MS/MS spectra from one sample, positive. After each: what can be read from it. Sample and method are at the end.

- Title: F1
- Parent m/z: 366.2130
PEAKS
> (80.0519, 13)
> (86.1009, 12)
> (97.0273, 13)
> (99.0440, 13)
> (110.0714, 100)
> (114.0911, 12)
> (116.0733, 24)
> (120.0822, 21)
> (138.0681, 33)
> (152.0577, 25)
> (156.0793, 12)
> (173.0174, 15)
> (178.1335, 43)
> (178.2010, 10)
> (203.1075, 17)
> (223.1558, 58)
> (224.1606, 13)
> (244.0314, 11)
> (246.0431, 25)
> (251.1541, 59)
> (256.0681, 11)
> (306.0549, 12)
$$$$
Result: Best ion formula, uncertain: C17H28N5O4+. Retention time: 1.5 min.
Fragment ions: 223.1558 = C11H19N4O+; 203.1075 = C13H15O2+; 178.1335 = C10H16N3+; 152.0577 = C5H6N5O+; 138.0681 = C8H10O2+•; 114.0911 = C6H12NO+; 110.0714 = C5H8N3+; 99.0440 = C5H7O2+; 97.0273 = C3H3N3O+•
Possible structures for C17H27N5O4 [M+H]+ (probability): CCC(C)C(N)C(=O)NC(Cc1cnc[nH]1)C(=O)N1CCCC1C(=O)O, p=16%; CCC(C)C(NC(=O)C(N)Cc1cnc[nH]1)C(=O)N1CCCC1C(=O)O, p=14%; CC(C)CC(NC(=O)C(N)Cc1cnc[nH]1)C(=O)N1CCCC1C(=O)O, p=12%; CC(C)CC(N)C(=O)NC(Cc1cnc[nH]1)C(=O)N1CCCC1C(=O)O, p=6%; something else, p=52%

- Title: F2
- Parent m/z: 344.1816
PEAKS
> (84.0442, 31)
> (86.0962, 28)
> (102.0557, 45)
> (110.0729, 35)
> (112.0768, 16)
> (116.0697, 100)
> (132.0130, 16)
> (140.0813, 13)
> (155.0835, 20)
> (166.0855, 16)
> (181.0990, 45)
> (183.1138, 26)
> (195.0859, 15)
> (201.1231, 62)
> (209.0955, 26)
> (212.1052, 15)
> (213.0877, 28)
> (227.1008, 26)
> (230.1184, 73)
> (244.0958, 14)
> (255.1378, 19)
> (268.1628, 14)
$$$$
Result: Best ion formula, uncertain: C15H26N3O6+. Retention time: 1.3 min.
Fragment ions: 255.1378 = C15H17N3O+•; 244.0958 = C14H14NO3+; 230.1184 = C14H16NO2+; 213.0877 = C9H13N2O4+; 212.1052 = C11H16O4+•; 209.0955 = C13H11N3+•; 201.1231 = C9H17N2O3+; 195.0859 = C7H15O6+; 183.1138 = C9H15N2O2+; 166.0855 = C9H12NO2+; 140.0813 = C6H10N3O+; 112.0768 = C6H10NO+; 102.0557 = C4H8NO2+; 86.0962 = C5H12N+; 84.0442 = C4H6NO+
Possible structures for C15H25N3O6 [M+H]+ (probability): Glu-Val-Pro, CC(C)C(NC(=O)C(N)CCC(=O)O)C(=O)N1CCCC1C(=O)O, p=8%; Asp-Leu-Pro, CC(C)CC(NC(=O)C(N)CC(=O)O)C(=O)N1CCCC1C(=O)O, p=5%; Leu-Asp-Pro, CC(C)CC(N)C(=O)NC(CC(=O)O)C(=O)N1CCCC1C(=O)O, p=4%; something else, p=83%

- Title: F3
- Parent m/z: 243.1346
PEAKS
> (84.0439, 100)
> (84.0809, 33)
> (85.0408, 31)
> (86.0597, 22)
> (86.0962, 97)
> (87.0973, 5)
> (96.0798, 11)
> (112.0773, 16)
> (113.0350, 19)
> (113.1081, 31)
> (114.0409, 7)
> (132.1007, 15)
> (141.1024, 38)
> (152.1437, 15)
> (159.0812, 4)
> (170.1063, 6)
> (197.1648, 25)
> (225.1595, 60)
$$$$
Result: Ion C11H19N2O4+, likely [M+H]+ of C11H18N2O4; structure open. Retention time: 1.4 min.
Fragment ions: 152.1437 = C10H18N+ loss of CHNO4; 141.1024 = C7H13N2O+; 113.1081 = C6H13N2+; 113.0350 = C4H5N2O2+; 96.0798 = C6H10N+; 86.0962 = C5H12N+; 86.0597 = C4H8NO+; 84.0809 = C5H10N+; 84.0439 = C4H6NO+

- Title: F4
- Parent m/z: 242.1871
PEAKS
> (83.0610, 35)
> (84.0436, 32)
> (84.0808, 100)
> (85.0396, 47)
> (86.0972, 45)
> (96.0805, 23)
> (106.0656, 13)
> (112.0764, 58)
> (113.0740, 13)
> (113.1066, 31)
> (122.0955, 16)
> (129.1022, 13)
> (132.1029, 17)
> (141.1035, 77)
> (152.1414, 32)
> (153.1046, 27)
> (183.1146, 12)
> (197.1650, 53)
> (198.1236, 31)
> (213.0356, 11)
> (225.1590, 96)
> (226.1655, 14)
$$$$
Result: Best ion formula, uncertain: C12H24N3O2+. This scan alone may not settle the call. Retention time: 1.3 min.
Fragment ions: 225.1590 = C12H21N2O2+ loss of NH3; 198.1236 = C9H16N3O2+ loss of C3H8; 197.1650 = C11H21N2O+ loss of CH3NO; 141.1035 = C7H13N2O+; 132.1029 = C6H14NO2+; 129.1022 = C6H13N2O+; 113.1066 = C6H13N2+; 112.0764 = C6H10NO+; 106.0656 = C7H8N+; 96.0805 = C6H10N+; 86.0972 = C5H12N+; 85.0396 = C3H5N2O+; 84.0808 = C5H10N+; 84.0436 = C4H6NO+; 83.0610 = C4H7N2+
Possible structures (probability): 3-(4-aminobutyl)-6-(2-methylpropyl)piperazine-2,5-dione, CC(C)CC1NC(=O)C(CCCCN)NC1=O as [M+H]+, p=26%; 3-(4-aminobutyl)-6-[(2S)-butan-2-yl]piperazine-2,5-dione, CCC(C)C1NC(=O)C(CCCCN)NC1=O as [M+H]+ (in silico), p=4%; H-Lys-Leu-OH, CC(C)CC(NC(=O)C(N)CCCCN)C(=O)O as [M+H-H2O]+, p=3%; something else, p=67%

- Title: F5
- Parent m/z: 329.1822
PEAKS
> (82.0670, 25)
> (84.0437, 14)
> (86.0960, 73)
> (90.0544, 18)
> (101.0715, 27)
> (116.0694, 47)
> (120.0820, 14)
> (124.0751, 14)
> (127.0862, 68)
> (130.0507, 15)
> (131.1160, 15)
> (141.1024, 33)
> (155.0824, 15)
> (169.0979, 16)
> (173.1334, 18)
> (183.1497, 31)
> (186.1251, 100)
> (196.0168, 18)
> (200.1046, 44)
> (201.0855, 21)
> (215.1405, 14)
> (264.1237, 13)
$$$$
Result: Best ion formula, uncertain: C14H25N4O5+. Retention time: 1.4 min.
Fragment ions: 215.1405 = C10H19N2O3+; 183.1497 = C10H19N2O+; 169.0979 = C8H13N2O2+; 155.0824 = C7H11N2O2+; 141.1024 = C7H13N2O+; 130.0507 = C5H8NO3+; 127.0862 = C6H11N2O+; 124.0751 = C7H10NO+; 101.0715 = C4H9N2O+; 90.0544 = C3H8NO2+; 86.0960 = C5H12N+; 84.0437 = C4H6NO+
Possible structures for C14H24N4O5 [M+H]+ (probability): Asn-Val-Pro, CC(C)C(NC(=O)C(N)CC(N)=O)C(=O)N1CCCC1C(=O)O, p=15%; something else, p=85%

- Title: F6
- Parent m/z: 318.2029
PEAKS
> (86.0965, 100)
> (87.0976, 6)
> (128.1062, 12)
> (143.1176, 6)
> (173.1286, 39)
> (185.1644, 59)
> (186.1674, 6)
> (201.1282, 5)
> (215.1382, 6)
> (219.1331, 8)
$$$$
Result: Ion C14H28N3O5+, likely [M+H]+ of C14H27N3O5; structure open. Retention time: 1.3 min.
Fragment ions: 219.1331 = C9H19N2O4+ loss of C5H9NO; 215.1382 = C10H19N2O3+; 185.1644 = C10H21N2O+; 173.1286 = C8H17N2O2+; 143.1176 = C7H15N2O+; 128.1062 = C7H14NO+; 86.0965 = C5H12N+
Possible structures for C14H27N3O5 [M+H]+ (probability): Val-Leu-Ser, CC(C)CC(NC(=O)C(N)C(C)C)C(=O)NC(CO)C(=O)O, p=7%; Leu-Ser-Val, CC(C)CC(N)C(=O)NC(CO)C(=O)NC(C(=O)O)C(C)C, p=4%; Ser-Leu-Val, CC(C)CC(NC(=O)C(N)CO)C(=O)NC(C(=O)O)C(C)C, p=4%; Val-Ile-Ser, CCC(C)C(NC(=O)C(N)C(C)C)C(=O)NC(CO)C(=O)O, p=3%; something else, p=82%

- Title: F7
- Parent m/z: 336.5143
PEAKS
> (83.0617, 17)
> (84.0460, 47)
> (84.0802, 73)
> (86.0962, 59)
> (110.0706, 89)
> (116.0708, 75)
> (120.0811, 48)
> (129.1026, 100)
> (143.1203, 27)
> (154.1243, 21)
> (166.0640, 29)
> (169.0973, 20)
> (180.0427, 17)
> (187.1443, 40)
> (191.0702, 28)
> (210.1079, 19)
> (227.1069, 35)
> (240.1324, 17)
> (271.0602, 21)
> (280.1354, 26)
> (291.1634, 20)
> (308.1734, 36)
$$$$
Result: By mass alone: 120.0811 C8H10N+, 116.0708 C5H10NO2+, 110.0706 C5H8N3+, 86.0962 C5H12N+, 84.0802 C5H10N+. Commonly read as 120.0811 (phenylalanine immonium), 110.0706 (histidine immonium), 86.0962 (leucine or isoleucine immonium), though other structures fit. No confident formula. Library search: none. Retention time: 1.3 min.

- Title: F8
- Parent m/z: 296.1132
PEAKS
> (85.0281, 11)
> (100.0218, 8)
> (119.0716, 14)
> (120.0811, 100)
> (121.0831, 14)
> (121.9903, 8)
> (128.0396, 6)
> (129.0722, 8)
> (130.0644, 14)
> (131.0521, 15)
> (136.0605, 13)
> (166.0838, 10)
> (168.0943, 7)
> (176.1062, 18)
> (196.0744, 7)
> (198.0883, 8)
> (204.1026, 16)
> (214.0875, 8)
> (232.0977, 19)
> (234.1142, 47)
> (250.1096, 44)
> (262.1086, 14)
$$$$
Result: [M+H]+ of C14H17NO6; probably 2-[[(1R)-1-carboxy-2-phenylethyl]amino]pentanedioic acid, O=C(O)CCC(NC(Cc1ccccc1)C(=O)O)C(=O)O or a near isomer. Retention time: 1.4 min.
Fragment ions: 234.1142 = C13H16NO3+ loss of CH2O3; 232.0977 = C13H14NO3+ loss of CH2O2 + H2O; 214.0875 = C13H12NO2+ loss of CH6O4; 204.1026 = C12H14NO2+ loss of C2H4O4; 176.1062 = C11H14NO+; 136.0605 = C4H10NO4+; 130.0644 = C9H8N+; 120.0811 = C8H10N+; 85.0281 = C4H5O2+
Possible structures (probability): 2-[[(1R)-1-carboxy-2-phenylethyl]amino]pentanedioic acid, O=C(O)CCC(NC(Cc1ccccc1)C(=O)O)C(=O)O as [M+H]+, p=19%; O=C(O)C(Cc1ccccc1)NC1(O)OC(CO)C(O)C1O as [M+H-H2O]+, p=10%; O=C(O)CCC(O)C(=O)NC(Cc1ccccc1)C(=O)O as [M+H]+ (in silico), p=5%; something else, p=66%

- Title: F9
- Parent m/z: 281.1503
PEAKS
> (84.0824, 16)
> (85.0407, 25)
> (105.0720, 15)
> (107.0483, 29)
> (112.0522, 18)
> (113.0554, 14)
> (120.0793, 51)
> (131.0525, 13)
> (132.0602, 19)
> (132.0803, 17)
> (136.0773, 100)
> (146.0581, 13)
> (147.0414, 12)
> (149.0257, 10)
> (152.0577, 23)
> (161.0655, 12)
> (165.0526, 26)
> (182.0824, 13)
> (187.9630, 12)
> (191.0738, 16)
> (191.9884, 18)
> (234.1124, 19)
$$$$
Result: Ion formula C14H21N2O4+; adduct and structure open. This scan alone may not settle the call. Retention time: 1.4 min.

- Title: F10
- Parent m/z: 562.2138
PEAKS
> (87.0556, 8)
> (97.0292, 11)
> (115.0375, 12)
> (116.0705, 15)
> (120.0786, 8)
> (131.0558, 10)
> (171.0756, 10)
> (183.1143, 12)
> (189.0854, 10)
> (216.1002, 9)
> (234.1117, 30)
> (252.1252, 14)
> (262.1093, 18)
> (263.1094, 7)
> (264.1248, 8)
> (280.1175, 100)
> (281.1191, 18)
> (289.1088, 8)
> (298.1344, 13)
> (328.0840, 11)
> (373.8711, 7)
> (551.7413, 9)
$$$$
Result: Best ion formula, uncertain: C24H36NO14+. This scan alone may not settle the call. Retention time: 1.5 min.
Fragment ions: 298.1344 = C22H18O+•; 289.1088 = C16H17O5+; 280.1175 = C14H18NO5+; 264.1248 = C14H18NO4+; 262.1093 = C14H16NO4+; 234.1117 = C13H16NO3+; 116.0705 = C5H10NO2+; 97.0292 = C5H5O2+

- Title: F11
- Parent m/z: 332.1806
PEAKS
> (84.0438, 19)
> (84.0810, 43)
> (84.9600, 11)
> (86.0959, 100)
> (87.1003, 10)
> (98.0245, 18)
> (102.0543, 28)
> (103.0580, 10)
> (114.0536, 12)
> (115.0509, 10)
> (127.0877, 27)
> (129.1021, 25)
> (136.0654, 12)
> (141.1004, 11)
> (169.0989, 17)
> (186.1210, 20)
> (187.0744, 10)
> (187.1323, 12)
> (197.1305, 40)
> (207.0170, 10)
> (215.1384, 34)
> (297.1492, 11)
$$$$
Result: Ion C14H26N3O6+, likely [M+H]+ of C14H25N3O6; structure open. This scan alone may not settle the call. Retention time: 1.5 min.
Fragment ions: 215.1384 = C10H19N2O3+; 187.1323 = C10H19O3+; 187.0744 = C12H11O2+; 129.1021 = C6H13N2O+; 127.0877 = C6H11N2O+; 115.0509 = C4H7N2O2+; 102.0543 = C4H8NO2+; 98.0245 = C4H4NO2+; 86.0959 = C5H12N+; 84.0810 = C5H10N+; 84.0438 = C4H6NO+
Possible structures for C14H25N3O6 [M+H]+ (probability): Ile-Glu-Ala, CCC(C)C(N)C(=O)NC(CCC(=O)O)C(=O)NC(C)C(=O)O, p=15%; Glu-Ala-Leu, CC(C)CC(NC(=O)C(C)NC(=O)C(N)CCC(=O)O)C(=O)O, p=3%; Ala-Glu-Ile, CCC(C)C(NC(=O)C(CCC(=O)O)NC(=O)C(C)N)C(=O)O, p=3%; something else, p=79%

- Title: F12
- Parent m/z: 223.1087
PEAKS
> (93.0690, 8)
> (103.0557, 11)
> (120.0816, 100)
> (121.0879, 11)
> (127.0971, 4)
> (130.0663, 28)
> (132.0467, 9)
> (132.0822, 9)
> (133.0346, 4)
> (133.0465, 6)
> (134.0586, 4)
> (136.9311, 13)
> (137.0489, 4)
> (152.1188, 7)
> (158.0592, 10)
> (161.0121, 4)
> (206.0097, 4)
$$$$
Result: Ion C11H15N2O3+, likely [M+H]+ of C11H14N2O3; structure open. Likely class: Carboxylic acids and derivatives. Retention time: 1.4 min.
Fragment ions: 158.0592 = C10H8NO+ loss of CH7NO2; 130.0663 = C9H8N+ loss of C2H7NO3; 120.0816 = C8H10N+; 93.0690 = C7H9+
Possible structures for C11H14N2O3 [M+H]+ (probability): Glycyl-phenylalanine, NCC(=O)NC(Cc1ccccc1)C(=O)O, p=18%; something else, p=82%

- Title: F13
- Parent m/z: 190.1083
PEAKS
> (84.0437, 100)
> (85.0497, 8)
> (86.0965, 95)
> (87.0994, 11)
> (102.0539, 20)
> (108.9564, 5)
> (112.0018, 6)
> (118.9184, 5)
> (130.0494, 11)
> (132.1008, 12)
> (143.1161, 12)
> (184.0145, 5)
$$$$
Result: Ion formula C8H16NO4+; adduct and structure open. Likely class: Carboxylic acids and derivatives. This scan alone may not settle the call. Retention time: 1.3 min.
Fragment ions: 130.0494 = C5H8NO3+ loss of C3H8O; 86.0965 = C5H12N+; 84.0437 = C4H6NO+

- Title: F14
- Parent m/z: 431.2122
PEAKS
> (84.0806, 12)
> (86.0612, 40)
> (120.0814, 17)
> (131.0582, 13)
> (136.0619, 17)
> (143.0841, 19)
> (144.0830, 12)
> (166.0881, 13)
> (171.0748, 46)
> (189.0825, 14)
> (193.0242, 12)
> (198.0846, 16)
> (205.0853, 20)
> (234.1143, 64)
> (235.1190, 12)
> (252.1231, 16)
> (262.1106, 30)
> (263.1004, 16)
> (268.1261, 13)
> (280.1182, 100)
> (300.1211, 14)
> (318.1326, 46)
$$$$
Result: By mass alone: 120.0814 C8H10N+, 86.0612 C4H8NO+, 84.0806 C5H10N+. Commonly read as 120.0814 (phenylalanine immonium), though other structures fit. No confident formula. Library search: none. Retention time: 1.6 min.

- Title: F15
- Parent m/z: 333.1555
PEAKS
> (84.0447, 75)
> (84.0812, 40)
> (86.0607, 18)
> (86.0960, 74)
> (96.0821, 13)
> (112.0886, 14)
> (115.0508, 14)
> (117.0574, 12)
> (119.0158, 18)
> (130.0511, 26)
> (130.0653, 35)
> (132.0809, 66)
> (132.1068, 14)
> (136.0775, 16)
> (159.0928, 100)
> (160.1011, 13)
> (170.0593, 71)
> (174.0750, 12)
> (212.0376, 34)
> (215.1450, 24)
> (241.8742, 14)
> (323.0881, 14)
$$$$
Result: Best ion formula, uncertain: C16H21N4O4+. Likely class: Carboxylic acids and derivatives. Retention time: 1.6 min.
Fragment ions: 170.0593 = C11H8NO+; 159.0928 = C10H11N2+; 132.0809 = C9H10N+; 130.0653 = C9H8N+; 130.0511 = C5H8NO3+; 117.0574 = C8H7N+•; 115.0508 = C4H7N2O2+; 86.0960 = C5H12N+; 86.0607 = C4H8NO+; 84.0812 = C5H10N+; 84.0447 = C4H6NO+
Possible structures for C16H20N4O4 [M+H]+ (probability): tryptophylglutamine, NC(=O)CCC(NC(=O)C(N)Cc1c[nH]c2ccccc12)C(=O)O, p=20%; Tryptophyl-Gamma-glutamate, NC(CCC(=O)NC(=O)C(N)Cc1c[nH]c2ccccc12)C(=O)O, p=7%; Glutaminyl-tryptophan, NC(=O)CCC(N)C(=O)NC(Cc1c[nH]c2ccccc12)C(=O)O, p=6%; something else, p=67%

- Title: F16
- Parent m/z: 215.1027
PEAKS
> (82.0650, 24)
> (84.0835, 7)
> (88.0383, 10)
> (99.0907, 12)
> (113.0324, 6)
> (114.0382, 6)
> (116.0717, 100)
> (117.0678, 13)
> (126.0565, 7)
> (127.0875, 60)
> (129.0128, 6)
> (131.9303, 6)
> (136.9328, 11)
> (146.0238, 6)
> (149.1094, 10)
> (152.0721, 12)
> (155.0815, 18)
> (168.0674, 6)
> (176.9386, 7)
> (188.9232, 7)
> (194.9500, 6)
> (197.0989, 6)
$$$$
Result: Ion C9H15N2O4+, likely [M+H]+ of C9H14N2O4; structure open. Likely class: Carboxylic acids and derivatives. Retention time: 1.4 min.
Fragment ions: 155.0815 = C7H11N2O2+ loss of C2H4O2; 127.0875 = C6H11N2O+ loss of C3H4O3; 116.0717 = C5H10NO2+ loss of C4H5NO2; 99.0907 = C5H11N2+; 82.0650 = C5H8N+

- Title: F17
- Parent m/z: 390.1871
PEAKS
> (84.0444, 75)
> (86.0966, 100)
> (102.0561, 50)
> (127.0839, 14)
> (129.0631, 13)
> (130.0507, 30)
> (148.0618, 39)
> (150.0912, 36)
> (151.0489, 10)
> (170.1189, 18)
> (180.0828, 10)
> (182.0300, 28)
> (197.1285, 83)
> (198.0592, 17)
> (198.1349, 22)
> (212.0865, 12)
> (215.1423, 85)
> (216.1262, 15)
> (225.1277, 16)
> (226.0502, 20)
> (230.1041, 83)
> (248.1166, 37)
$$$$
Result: Tentatively Glu-Leu-Glu, CC(C)CC(NC(=O)C(N)CCC(=O)O)C(=O)NC(CCC(=O)O)C(=O)O or a related isomer (C16H27N3O8, [M+H]+). Likely class: Polypeptides. This scan alone may not settle the call. Retention time: 1.3 min.
Fragment ions: 248.1166 = C13H16N2O3+•; 230.1041 = C10H16NO5+; 225.1277 = C14H15N3+•; 216.1262 = C13H16N2O+•; 215.1423 = C15H19O+; 197.1285 = C10H17N2O2+; 182.0300 = C4H8NO7+; 150.0912 = C9H12NO+; 130.0507 = C5H8NO3+; 102.0561 = C4H8NO2+; 86.0966 = C5H12N+; 84.0444 = C4H6NO+
Possible structures for C16H27N3O8 [M+H]+ (probability): Glu-Leu-Glu, CC(C)CC(NC(=O)C(N)CCC(=O)O)C(=O)NC(CCC(=O)O)C(=O)O, p=55%; Glu-Ile-Glu, CCC(C)C(NC(=O)C(N)CCC(=O)O)C(=O)NC(CCC(=O)O)C(=O)O, p=4%; something else, p=41%

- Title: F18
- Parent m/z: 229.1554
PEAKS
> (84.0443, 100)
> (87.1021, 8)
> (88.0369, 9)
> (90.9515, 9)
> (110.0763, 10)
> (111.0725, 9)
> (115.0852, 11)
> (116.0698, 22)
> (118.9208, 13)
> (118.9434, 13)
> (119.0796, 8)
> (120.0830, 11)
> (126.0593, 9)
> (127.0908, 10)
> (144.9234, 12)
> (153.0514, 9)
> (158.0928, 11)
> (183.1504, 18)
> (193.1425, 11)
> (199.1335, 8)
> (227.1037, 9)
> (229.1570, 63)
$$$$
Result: Precursor loses CH2O2 to 183.1504. Candidate ion formulas, none certain: C11H21N2O3+ (26% of fragment height). The first would be C11H20N2O3 as [M+H]+. Assuming C11H21N2O3+: main product ions: 183.1504 C10H19N2O+, 116.0698 C5H10NO2+, 84.0443 C4H6NO+. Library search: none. Retention time: 1.4 min.

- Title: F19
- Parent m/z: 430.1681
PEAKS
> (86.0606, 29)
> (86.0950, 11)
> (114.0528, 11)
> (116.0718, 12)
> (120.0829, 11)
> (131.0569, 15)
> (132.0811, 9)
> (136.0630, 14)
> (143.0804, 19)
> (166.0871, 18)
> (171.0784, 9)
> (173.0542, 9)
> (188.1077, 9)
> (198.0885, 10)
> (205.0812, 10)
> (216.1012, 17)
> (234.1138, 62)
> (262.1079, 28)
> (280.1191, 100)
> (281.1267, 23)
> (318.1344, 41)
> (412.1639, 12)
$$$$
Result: Ion C19H28NO10+, likely [M+H]+ of C19H27NO10; structure open. This scan alone may not settle the call. Retention time: 1.5 min.
Fragment ions: 318.1344 = C17H20NO5+; 281.1267 = C14H19NO5+•; 280.1191 = C14H18NO5+; 262.1079 = C14H16NO4+; 234.1138 = C13H16NO3+; 216.1012 = C13H14NO2+; 198.0885 = C10H14O4+•; 188.1077 = C12H14NO+; 166.0871 = C9H12NO2+; 132.0811 = C9H10N+; 116.0718 = C5H10NO2+; 86.0606 = C4H8NO+

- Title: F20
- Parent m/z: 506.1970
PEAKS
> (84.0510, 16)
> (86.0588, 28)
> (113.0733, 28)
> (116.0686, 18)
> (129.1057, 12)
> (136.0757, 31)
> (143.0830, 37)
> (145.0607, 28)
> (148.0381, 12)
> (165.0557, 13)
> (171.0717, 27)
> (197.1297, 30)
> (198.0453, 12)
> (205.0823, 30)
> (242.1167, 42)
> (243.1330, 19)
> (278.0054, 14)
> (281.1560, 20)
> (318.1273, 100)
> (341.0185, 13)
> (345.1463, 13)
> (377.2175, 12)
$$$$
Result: By mass alone: 145.0607 C5H9N2O3+. No confident formula. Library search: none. Retention time: 1.5 min.

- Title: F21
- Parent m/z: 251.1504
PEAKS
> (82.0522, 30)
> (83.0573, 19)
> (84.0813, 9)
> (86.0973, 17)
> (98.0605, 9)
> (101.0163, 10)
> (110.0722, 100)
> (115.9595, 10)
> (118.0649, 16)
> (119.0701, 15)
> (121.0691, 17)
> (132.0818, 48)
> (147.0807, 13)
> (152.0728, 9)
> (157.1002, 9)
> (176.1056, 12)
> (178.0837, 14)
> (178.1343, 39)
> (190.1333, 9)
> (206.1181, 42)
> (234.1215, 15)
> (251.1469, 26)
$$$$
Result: Ion C12H19N4O2+, likely [M+H]+ of C12H18N4O2; structure open. Likely class: Carboxylic acids and derivatives. Retention time: 1.4 min.
Fragment ions: 190.1333 = C11H16N3+ loss of CH3NO2; 178.1343 = C10H16N3+ loss of C2H3NO2; 176.1056 = C9H12N4+•; 147.0807 = C10H11O+; 132.0818 = C9H10N+; 118.0649 = C8H8N+; 110.0722 = C5H8N3+; 98.0605 = C5H8NO+; 86.0973 = C5H12N+; 84.0813 = C5H10N+
Possible structures for C12H18N4O2 [M+H]+ (probability): Cyclo(histidyl-leucyl), CC(C)CC1NC(=O)C(Cc2cnc[nH]2)NC1=O, p=15%; CCC(C)C1NC(=O)C(Cc2cnc[nH]2)NC1=O (in silico), p=3%; 3-tert-butyl-6-(1H-imidazol-5-ylmethyl)piperazine-2,5-dione, CC(C)(C)C1NC(=O)C(Cc2cnc[nH]2)NC1=O, p=3%; something else, p=79%

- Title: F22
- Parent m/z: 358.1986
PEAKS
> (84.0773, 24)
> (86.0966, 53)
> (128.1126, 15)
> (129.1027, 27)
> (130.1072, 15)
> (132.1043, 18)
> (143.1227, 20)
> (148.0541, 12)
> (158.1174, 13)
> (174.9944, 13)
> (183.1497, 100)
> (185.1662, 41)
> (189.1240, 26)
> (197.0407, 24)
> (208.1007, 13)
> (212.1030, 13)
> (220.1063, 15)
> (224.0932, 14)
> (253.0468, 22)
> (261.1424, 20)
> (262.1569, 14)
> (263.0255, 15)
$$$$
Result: Best ion formula, uncertain: C16H28N3O6+. This scan alone may not settle the call. Retention time: 1.3 min.
Fragment ions: 262.1569 = C14H20N3O2+ loss of C2H8O4; 224.0932 = C11H14NO4+; 212.1030 = C9H14N3O3+; 208.1007 = C14H12N2+•; 189.1240 = C8H17N2O3+; 185.1662 = C10H21N2O+; 183.1497 = C10H19N2O+; 158.1174 = C8H16NO2+; 129.1027 = C6H13N2O+; 86.0966 = C5H12N+

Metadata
Source: Bacteroides stercoris
Mass spectrometer: maXis
Sample: material: bacterial culture; strain: Bacteroides stercoris CC31F; method: polar C18 reverse phase, positive ESI, maXis Q-ToF; medium: fecal culture medium with bile salts; time: 72 h anaerobic incubation; extract: methanol
Study: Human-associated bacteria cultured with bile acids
